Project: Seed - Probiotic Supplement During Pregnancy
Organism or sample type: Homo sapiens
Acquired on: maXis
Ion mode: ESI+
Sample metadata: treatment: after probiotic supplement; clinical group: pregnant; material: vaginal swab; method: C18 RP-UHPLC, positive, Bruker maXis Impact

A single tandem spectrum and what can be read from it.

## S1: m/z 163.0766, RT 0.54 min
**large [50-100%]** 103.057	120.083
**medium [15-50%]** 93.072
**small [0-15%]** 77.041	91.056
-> Composition C10H11O2+; not identified further. Some main peaks are unassigned, so the spectrum may be mixed.
